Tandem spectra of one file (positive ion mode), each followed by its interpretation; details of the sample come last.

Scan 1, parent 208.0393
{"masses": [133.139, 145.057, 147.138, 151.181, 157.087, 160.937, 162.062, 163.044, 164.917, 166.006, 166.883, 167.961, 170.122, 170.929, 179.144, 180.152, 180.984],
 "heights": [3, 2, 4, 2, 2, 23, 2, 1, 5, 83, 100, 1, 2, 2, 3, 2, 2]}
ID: Reads as inorganic or metal-containing ion. This scan alone may not settle the call. Confidence 0.75. Elutes at 34.8 min.

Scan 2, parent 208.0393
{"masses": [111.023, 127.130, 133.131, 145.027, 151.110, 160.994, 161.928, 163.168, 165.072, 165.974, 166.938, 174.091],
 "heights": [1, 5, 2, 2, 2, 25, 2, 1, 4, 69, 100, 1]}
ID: Reads as inorganic or metal-containing ion. This scan alone may not settle the call. Confidence 0.75. Elutes at 34.8 min.

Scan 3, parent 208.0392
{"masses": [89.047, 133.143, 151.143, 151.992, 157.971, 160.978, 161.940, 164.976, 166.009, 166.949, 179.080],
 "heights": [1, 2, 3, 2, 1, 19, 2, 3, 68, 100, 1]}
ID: Reads as inorganic or metal-containing ion. This scan alone may not settle the call. Confidence 0.78. Elutes at 34.9 min.

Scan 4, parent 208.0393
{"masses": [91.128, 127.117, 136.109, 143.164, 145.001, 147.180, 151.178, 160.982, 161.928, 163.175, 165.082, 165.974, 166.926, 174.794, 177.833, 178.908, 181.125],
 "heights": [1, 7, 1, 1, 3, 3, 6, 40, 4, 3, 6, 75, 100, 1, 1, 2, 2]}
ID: Reads as inorganic or metal-containing ion. This scan alone may not settle the call. Confidence 0.78. Elutes at 34.9 min.

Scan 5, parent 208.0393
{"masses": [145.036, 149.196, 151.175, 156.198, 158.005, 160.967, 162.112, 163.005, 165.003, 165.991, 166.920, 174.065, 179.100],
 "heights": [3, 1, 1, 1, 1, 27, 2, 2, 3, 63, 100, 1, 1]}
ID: Reads as inorganic or metal-containing ion. This scan alone may not settle the call. Confidence 0.77. Elutes at 34.9 min.

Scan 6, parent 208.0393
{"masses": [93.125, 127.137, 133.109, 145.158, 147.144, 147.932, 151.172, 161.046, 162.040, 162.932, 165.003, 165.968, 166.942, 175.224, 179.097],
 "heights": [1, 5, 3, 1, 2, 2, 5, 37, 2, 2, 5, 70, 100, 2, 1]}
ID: Reads as inorganic or metal-containing ion. This scan alone may not settle the call. Confidence 0.77. Elutes at 34.9 min.

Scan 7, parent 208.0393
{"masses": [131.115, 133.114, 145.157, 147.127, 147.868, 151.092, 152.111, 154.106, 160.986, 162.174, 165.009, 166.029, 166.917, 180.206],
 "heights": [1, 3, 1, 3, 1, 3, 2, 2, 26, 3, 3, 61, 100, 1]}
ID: Reads as inorganic or metal-containing ion. This scan alone may not settle the call. Confidence 0.77. Elutes at 34.9 min.

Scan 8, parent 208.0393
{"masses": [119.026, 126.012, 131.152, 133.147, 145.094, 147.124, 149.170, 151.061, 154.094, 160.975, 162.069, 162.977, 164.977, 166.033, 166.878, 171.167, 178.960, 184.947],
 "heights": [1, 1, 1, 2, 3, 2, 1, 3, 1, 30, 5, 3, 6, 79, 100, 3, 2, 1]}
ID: Reads as inorganic or metal-containing ion. This scan alone may not settle the call. Confidence 0.75. Elutes at 35.0 min.

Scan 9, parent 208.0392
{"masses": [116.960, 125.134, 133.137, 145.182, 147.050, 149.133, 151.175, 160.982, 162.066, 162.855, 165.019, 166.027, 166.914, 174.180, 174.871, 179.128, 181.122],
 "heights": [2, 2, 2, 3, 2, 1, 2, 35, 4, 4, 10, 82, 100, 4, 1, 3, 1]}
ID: Reads as inorganic or metal-containing ion. This scan alone may not settle the call. Confidence 0.78. Elutes at 35.0 min.

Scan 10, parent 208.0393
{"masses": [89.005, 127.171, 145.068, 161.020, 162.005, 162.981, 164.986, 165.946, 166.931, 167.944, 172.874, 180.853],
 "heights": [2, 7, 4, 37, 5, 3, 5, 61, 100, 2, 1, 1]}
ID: Reads as inorganic or metal-containing ion. This scan alone may not settle the call. Confidence 0.74. Elutes at 35.0 min.

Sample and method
Organism or sample type: Thalassiosira pseudonana
MS platform: Thermo Scientific LTQ FT Ultra
Study design: The study characterizes dissolved organic matter produced by the diatom Thalassiosira pseudonana using untargeted metabolomics. It profiles both intracellular (endo) and extracellular (exo) metabolites.
Run details: extract: 90:10 water:acetonitrile; method: reverse phase LC, LTQ FT Ultra, ESI positive
Study: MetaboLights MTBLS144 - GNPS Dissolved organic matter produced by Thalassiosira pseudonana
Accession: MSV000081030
